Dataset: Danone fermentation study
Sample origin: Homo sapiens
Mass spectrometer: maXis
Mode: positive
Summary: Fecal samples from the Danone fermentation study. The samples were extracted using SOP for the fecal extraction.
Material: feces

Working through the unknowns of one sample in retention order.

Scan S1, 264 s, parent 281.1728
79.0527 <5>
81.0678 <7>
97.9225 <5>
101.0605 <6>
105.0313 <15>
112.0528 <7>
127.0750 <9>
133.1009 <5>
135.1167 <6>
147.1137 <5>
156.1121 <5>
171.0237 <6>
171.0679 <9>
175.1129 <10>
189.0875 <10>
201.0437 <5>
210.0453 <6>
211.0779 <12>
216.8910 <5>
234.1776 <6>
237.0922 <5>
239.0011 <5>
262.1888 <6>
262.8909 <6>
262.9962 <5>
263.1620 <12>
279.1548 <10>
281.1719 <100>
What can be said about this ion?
Ion formula probably C14H26NaO4+. A better scan would help confirm this.

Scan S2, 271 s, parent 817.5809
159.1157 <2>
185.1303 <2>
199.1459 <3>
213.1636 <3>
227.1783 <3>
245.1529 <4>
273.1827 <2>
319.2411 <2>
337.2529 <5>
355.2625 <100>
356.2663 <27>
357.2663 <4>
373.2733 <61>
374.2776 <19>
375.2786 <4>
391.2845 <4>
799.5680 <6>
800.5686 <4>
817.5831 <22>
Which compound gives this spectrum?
Ion formula C48H81O10+; adduct and structure open.

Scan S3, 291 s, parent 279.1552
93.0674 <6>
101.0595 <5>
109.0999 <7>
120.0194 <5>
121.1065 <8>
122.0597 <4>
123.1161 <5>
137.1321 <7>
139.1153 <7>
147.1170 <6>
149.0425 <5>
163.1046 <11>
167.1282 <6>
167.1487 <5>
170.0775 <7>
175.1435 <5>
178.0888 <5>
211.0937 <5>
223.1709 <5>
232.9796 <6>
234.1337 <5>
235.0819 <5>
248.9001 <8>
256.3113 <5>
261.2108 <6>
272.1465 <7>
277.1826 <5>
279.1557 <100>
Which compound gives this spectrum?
Ion formula probably C14H24NaO4+. A better scan would help confirm this.

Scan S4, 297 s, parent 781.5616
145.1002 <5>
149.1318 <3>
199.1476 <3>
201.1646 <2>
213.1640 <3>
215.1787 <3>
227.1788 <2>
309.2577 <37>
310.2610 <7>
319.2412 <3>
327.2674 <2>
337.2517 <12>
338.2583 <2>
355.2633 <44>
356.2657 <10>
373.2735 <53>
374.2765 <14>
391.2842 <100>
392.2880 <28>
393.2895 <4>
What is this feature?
Ion formula C48H77O8+; adduct and structure open. A better scan would help confirm this.

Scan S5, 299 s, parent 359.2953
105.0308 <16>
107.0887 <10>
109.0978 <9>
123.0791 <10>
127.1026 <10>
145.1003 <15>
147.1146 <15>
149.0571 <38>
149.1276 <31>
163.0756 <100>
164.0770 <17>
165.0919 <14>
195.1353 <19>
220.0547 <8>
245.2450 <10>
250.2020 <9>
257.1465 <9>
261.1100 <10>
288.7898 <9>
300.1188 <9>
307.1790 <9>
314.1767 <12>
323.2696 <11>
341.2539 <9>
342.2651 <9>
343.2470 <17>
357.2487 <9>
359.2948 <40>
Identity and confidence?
Ion formula C24H39O2+; adduct and structure open. A better scan would help confirm this.

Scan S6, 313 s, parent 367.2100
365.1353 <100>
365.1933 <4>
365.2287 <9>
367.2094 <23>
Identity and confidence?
Ion formula probably C20H31O6+. Another ion of the same compound would help confirm this. Some main peaks are unassigned, so the spectrum may be mixed.

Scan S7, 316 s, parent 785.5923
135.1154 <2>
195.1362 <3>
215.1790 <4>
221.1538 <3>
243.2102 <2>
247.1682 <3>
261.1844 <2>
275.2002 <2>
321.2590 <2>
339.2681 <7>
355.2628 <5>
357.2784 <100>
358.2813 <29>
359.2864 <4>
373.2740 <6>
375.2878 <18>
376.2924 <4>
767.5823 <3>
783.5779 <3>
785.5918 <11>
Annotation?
Ion formula C48H81O8+; adduct and structure open. A better scan would help confirm this.

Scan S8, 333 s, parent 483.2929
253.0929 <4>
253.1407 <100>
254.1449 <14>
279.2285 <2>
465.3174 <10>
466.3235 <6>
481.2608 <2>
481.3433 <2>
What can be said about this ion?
Ion formula probably C24H44NaO8+. Another ion of the same compound would help confirm this.
Annotated peaks: 253.1407 C14H21O4+

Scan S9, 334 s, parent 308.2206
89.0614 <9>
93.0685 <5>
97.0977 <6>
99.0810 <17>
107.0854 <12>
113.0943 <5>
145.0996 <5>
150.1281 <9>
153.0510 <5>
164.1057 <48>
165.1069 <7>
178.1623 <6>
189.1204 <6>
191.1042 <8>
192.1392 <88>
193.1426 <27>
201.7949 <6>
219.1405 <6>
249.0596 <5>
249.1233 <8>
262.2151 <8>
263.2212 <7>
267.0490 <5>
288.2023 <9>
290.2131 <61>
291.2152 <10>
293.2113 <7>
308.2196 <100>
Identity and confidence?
Ion formula C18H30NO3+; adduct and structure open. A better scan would help confirm this.

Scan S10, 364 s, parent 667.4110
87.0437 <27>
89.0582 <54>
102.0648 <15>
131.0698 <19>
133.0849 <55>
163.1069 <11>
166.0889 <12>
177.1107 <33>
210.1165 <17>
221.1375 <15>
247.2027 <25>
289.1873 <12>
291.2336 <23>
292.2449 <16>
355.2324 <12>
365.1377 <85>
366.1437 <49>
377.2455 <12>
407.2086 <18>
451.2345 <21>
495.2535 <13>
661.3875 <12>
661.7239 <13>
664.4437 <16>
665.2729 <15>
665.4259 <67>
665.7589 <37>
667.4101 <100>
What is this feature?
Small ions: 163.1069 C6H15N2O3+, 133.0849 C6H13O3+, 131.0698 C6H11O3+, 102.0648 C3H8N3O+, 87.0437 C4H7O2+.

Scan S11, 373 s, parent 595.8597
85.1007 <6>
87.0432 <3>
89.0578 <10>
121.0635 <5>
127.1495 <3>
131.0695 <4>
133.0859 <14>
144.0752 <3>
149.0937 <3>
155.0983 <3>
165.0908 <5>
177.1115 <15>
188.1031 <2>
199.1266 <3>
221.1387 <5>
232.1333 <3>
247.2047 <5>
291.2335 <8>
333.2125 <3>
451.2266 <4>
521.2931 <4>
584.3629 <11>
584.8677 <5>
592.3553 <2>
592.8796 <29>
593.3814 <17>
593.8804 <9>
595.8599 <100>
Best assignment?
Small ions: 144.0752 C5H10N3O2+, 131.0695 C6H11O3+, 87.0432 C4H7O2+, 85.1007 C6H13+.

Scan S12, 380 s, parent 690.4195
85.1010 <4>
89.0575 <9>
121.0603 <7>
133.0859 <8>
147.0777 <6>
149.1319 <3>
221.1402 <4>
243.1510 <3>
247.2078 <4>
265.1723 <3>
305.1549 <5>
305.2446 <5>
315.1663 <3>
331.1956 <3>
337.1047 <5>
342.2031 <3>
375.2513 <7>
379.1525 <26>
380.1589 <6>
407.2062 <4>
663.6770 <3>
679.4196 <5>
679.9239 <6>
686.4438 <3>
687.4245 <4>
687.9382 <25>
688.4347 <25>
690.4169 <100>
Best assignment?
Small ions: 149.1319 C11H17+, 85.1010 C6H13+.

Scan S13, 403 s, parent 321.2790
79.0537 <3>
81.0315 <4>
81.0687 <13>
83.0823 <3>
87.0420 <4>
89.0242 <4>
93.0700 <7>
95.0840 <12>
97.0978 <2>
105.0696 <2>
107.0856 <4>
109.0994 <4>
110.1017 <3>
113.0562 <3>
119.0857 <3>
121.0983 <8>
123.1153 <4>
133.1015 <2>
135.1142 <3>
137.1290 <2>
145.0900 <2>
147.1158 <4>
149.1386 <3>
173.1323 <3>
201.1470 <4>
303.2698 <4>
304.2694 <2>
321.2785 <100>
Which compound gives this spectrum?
Ion formula C21H37O2+; adduct and structure open. A better scan would help confirm this.

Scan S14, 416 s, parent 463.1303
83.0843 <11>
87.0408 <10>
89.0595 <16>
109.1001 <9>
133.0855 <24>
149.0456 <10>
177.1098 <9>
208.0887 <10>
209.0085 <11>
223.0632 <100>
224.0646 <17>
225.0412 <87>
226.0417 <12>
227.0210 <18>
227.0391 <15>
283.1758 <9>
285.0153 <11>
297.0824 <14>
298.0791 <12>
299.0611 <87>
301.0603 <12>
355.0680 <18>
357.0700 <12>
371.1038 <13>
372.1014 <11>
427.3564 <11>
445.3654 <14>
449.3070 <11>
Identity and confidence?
Ion formula probably C23H22F3N2O3S+.
Annotated peaks: 83.0843 C6H11+; 109.1001 C8H13+; 149.0456 C8H7NO2+•; 227.0391 C13H5F2N2+; 301.0603 C13H12F3N2OS+; 357.0700 C20H12F3O3+; 371.1038 C22H18F3S+ (loss of CH4N2O3); 372.1014 C21H17F3NS+ (loss of C2H5NO3)

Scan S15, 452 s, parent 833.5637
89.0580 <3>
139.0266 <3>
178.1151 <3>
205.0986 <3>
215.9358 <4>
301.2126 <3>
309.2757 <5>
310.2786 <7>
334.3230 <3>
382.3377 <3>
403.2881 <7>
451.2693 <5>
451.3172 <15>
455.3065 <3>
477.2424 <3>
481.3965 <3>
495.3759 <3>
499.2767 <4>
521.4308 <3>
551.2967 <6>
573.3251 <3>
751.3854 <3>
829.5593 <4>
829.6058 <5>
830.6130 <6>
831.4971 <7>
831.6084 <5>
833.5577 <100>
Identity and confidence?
Ion formula probably C42H82NaO14+. Another ion of the same compound would help confirm this.

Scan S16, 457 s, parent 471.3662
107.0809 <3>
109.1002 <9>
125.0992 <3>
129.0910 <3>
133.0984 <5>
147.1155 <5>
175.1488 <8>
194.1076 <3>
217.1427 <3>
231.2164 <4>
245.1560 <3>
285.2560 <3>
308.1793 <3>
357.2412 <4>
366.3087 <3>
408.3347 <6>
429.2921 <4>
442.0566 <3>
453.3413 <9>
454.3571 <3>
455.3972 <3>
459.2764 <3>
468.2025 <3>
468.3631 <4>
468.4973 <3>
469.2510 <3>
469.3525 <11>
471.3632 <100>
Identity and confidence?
Small ions: 147.1155 C11H15+, 109.1002 C8H13+, 107.0809 C3H11N2O2+.

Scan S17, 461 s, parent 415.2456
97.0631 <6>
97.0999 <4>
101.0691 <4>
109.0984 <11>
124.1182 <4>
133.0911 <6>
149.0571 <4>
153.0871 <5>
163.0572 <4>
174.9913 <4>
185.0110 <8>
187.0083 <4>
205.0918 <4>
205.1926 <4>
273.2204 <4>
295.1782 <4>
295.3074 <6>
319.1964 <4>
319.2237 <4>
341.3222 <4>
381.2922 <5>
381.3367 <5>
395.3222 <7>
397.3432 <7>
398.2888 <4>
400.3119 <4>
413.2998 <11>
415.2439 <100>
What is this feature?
Small ions: 97.0999 C7H13+.

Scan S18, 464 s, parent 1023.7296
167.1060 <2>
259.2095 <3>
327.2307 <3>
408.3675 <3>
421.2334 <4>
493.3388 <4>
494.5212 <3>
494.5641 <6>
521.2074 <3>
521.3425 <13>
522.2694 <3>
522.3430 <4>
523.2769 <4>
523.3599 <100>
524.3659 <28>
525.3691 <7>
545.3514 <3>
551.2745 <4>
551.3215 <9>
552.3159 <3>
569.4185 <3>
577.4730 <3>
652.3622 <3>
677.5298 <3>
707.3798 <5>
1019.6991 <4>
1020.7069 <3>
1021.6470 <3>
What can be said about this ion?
Ion formula probably C56H104NaO14+. Some main peaks are unassigned, so the spectrum may be mixed.

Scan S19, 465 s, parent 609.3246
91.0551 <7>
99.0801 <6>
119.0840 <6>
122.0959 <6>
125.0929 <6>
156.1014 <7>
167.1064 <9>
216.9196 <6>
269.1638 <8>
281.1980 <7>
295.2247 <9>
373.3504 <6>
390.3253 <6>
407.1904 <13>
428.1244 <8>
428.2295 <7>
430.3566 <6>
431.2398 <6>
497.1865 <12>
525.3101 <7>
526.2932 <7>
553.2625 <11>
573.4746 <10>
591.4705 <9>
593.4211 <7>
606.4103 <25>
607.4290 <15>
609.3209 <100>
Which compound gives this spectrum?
Small ions: 167.1064 C10H15O2+, 156.1014 C8H14NO2+, 122.0959 C8H12N+, 119.0840 C9H11+, 99.0801 C6H11O+.
